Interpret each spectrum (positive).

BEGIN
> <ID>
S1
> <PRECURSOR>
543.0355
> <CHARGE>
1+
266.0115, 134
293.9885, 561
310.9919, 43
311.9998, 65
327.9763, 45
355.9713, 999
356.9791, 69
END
Likely inorganic or metal-containing ion. Retention time: 426 s.

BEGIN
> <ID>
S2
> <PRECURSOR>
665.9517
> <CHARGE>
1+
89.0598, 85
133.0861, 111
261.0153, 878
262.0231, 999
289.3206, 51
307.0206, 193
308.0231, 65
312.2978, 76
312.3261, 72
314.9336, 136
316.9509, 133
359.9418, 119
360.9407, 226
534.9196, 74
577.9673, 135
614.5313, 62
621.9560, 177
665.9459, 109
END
Low-mass fragments fit 133.0861 C6H13O3+, 89.0598 C4H9O2+. Formula: undetermined. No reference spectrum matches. Retention time: 430 s.

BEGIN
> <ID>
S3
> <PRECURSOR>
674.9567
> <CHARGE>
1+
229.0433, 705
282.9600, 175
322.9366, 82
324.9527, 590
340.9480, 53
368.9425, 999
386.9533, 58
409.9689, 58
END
Likely inorganic or metal-containing ion. Retention time: 429 s.

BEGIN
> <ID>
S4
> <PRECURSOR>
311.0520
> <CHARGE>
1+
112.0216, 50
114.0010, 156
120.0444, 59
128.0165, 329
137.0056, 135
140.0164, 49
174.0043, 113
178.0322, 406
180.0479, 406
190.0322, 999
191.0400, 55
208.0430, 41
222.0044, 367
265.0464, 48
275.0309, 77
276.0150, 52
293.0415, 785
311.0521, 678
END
Tentatively O=C(O)C1CSC(C2CSC(c3ccccc3O)=N2)N1 (C13H14N2O3S2, [M+H]+). Retention time: 419 s.
Fragment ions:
  m/z 112.0216 C5H6NS+
  m/z 114.0010 C4H4NOS+
  m/z 120.0444 C7H6NO+
  m/z 128.0165 C5H6NOS+
  m/z 137.0056 C7H5OS+
  m/z 140.0164 C6H6NOS+
  m/z 174.0043 C6H8NOS2+
  m/z 178.0322 C9H8NOS+
  m/z 180.0479 C9H10NOS+
  m/z 190.0322 C10H8NOS+
  m/z 208.0430 C10H10NO2S+
  m/z 222.0044 C10H8NOS2+ loss of C3H7NO2
  m/z 265.0464 C12H13N2OS2+ loss of CH2O2
  m/z 275.0309 C13H11N2OS2+ loss of 2 H2O
  m/z 276.0150 C13H10NO2S2+ loss of H2O + NH3
  m/z 293.0415 C13H13N2O2S2+ loss of H2O
  m/z 311.0521 precursor
Structure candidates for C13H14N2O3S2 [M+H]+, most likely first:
  O=C(O)C1CSC(C2CSC(c3ccccc3O)=N2)N1 (0.69)
  other (0.31)

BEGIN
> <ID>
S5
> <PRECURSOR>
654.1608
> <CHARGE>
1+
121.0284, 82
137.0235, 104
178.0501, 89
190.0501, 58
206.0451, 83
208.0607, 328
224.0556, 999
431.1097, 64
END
Ion C30H28N3O14+, likely [M+H]+ of C30H27N3O14; structure open. Retention time: 424 s.
Fragment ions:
  m/z 121.0284 C7H5O2+
  m/z 137.0235 C7H5O3+
  m/z 178.0501 C9H8NO3+
  m/z 190.0501 C10H8NO3+
  m/z 206.0451 C10H8NO4+
  m/z 208.0607 C10H10NO4+
  m/z 224.0556 C10H10NO5+
  m/z 431.1097 C20H19N2O9+

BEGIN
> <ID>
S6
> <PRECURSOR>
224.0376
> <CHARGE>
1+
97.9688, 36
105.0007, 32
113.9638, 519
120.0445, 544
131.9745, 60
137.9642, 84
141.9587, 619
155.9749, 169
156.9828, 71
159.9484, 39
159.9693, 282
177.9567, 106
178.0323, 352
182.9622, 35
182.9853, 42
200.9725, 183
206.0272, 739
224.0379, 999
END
Tentatively Dihydroaeruginoic acid, O=C(O)C1CSC(c2ccccc2O)=N1 (C10H9NO3S, [M+H]+). Retention time: 417 s.
Fragment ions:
  m/z 97.9688 C3NOS+
  m/z 105.0007 C3H5O2S+
  m/z 113.9638 C3NO2S+
  m/z 120.0445 C7H6NO+
  m/z 131.9745 C3H2NO3S+ loss of C7H8
  m/z 141.9587 C4NO3S+ loss of C6H10
  m/z 178.0323 C9H8NOS+ loss of CH2O2
  m/z 206.0272 C10H8NO2S+ loss of H2O
  m/z 224.0379 precursor
Structure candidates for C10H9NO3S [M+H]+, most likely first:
  Dihydroaeruginoic acid, O=C(O)C1CSC(c2ccccc2O)=N1 (0.65)
  other (0.35)

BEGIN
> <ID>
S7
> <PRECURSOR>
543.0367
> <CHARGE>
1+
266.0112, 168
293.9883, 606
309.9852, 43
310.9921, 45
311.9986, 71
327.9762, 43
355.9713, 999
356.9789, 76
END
Likely inorganic or metal-containing ion. Retention time: 432 s.

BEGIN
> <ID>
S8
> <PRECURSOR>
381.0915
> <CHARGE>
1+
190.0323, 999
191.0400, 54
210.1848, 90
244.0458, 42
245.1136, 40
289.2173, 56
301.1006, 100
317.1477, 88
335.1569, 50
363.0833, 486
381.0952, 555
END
Tentative composition C17H21N2O4S2+. Retention time: 424 s.
Fragment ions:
  m/z 190.0323 C10H8NOS+
  m/z 244.0458 C10H14NO2S2+
  m/z 301.1006 C16H17N2O2S+ loss of CH4O2S
  m/z 363.0833 C17H19N2O3S2+ loss of H2O
  m/z 381.0952 precursor

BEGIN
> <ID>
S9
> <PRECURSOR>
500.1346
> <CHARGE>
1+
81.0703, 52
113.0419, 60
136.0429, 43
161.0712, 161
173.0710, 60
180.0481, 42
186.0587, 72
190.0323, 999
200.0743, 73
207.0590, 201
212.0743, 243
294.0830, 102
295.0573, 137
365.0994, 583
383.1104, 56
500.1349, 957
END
Ion C21H30N3O5S3+, likely [M+H]+ of C21H29N3O5S3; structure open. Retention time: 432 s.
Fragment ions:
  m/z 81.0703 C6H9+
  m/z 113.0419 C6H9S+
  m/z 136.0429 C4H10NO2S+
  m/z 161.0712 C9H9N2O+
  m/z 173.0710 C10H9N2O+
  m/z 180.0481 C9H10NOS+
  m/z 186.0587 C8H12NO2S+
  m/z 190.0323 C10H8NOS+
  m/z 200.0743 C9H14NO2S+
  m/z 207.0590 C10H11N2OS+
  m/z 212.0743 C10H14NO2S+
  m/z 294.0830 C11H20NO4S2+
  m/z 295.0573 C13H15N2O2S2+
  m/z 365.0994 C17H21N2O3S2+
  m/z 383.1104 C17H23N2O4S2+
  m/z 500.1349 precursor

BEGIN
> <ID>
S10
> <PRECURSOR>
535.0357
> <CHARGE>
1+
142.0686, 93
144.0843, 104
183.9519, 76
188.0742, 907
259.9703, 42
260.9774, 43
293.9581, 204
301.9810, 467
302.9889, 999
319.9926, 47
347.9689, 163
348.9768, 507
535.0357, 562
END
Likely inorganic or metal-containing ion. A better scan would help confirm this. Retention time: 425 s.

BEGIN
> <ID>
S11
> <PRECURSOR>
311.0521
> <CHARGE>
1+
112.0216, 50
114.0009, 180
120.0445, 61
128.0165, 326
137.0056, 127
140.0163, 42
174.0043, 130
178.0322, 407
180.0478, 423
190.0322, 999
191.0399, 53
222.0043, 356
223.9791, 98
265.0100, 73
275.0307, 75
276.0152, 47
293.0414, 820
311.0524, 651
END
Tentatively O=C(O)C1CSC(C2CSC(c3ccccc3O)=N2)N1 (C13H14N2O3S2, [M+H]+). Retention time: 429 s.
Fragment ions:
  m/z 112.0216 C5H6NS+
  m/z 114.0009 C4H4NOS+
  m/z 120.0445 C7H6NO+
  m/z 128.0165 C5H6NOS+
  m/z 137.0056 C7H5OS+
  m/z 140.0163 C6H6NOS+
  m/z 174.0043 C6H8NOS2+
  m/z 178.0322 C9H8NOS+
  m/z 180.0478 C9H10NOS+
  m/z 190.0322 C10H8NOS+
  m/z 222.0043 C10H8NOS2+ loss of C3H7NO2
  m/z 265.0100 C11H9N2O2S2+ loss of C2H6O
  m/z 275.0307 C13H11N2OS2+ loss of 2 H2O
  m/z 276.0152 C13H10NO2S2+ loss of H2O + NH3
  m/z 293.0414 C13H13N2O2S2+ loss of H2O
  m/z 311.0524 precursor
Structure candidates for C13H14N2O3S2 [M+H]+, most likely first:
  O=C(O)C1CSC(C2CSC(c3ccccc3O)=N2)N1 (0.69)
  other (0.31)

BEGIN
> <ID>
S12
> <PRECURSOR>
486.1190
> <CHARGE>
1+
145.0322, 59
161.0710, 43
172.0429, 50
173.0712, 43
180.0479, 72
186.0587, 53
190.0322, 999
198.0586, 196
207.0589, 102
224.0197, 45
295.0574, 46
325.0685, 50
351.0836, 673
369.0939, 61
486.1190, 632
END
Tentative composition C20H28N3O5S3+. Retention time: 414 s.
Fragment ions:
  m/z 145.0322 C6H9O2S+
  m/z 161.0710 C9H9N2O+
  m/z 172.0429 C7H10NO2S+
  m/z 173.0712 C10H9N2O+
  m/z 180.0479 C9H10NOS+
  m/z 186.0587 C8H12NO2S+
  m/z 190.0322 C10H8NOS+
  m/z 198.0586 C9H12NO2S+
  m/z 207.0589 C10H11N2OS+
  m/z 224.0197 C10H10NOS2+
  m/z 295.0574 C13H15N2O2S2+
  m/z 325.0685 C14H17N2O3S2+
  m/z 351.0836 C16H19N2O3S2+
  m/z 369.0939 C16H21N2O4S2+
  m/z 486.1190 precursor
Structure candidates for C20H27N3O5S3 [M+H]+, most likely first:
  CSCC(NC(=O)C(C)C(O)C1CSC(C2CSC(c3ccccc3O)=N2)N1)C(=O)O (in silico) (0.09)
  CC(C(=O)NC(CCS)C(=O)O)C(O)C1CSC(C2CSC(c3ccccc3O)=N2)N1 (in silico) (0.08)
  other (0.83)

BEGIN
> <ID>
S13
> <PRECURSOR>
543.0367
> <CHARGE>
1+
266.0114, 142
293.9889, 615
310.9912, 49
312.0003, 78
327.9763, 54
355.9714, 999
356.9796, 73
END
Likely inorganic or metal-containing ion. Retention time: 420 s.

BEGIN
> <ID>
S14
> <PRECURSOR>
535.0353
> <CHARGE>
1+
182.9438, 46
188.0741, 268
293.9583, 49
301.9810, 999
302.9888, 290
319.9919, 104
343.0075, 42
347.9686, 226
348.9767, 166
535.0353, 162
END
Likely inorganic or metal-containing ion. Retention time: 430 s.

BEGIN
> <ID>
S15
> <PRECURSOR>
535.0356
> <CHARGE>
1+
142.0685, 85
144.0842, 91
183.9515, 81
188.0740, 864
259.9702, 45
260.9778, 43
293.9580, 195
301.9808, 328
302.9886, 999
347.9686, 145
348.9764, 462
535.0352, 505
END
Likely inorganic or metal-containing ion. A better scan would help confirm this. Retention time: 420 s.

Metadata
Organism: Escherichia coli
Instrument: Q Exactive
Preparation in this study: Culture extracts and standards analysed by LC-MS on a Q Exactive, native mode or chelomics mode with post-column metal (Fe, Cu, Zn) addition.
Study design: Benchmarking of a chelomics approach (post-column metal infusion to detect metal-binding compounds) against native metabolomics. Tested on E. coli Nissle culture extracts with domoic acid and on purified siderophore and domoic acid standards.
Method: chelomics
Treatment: domoic acid
Material: culture extract
Strain: Nissle
Data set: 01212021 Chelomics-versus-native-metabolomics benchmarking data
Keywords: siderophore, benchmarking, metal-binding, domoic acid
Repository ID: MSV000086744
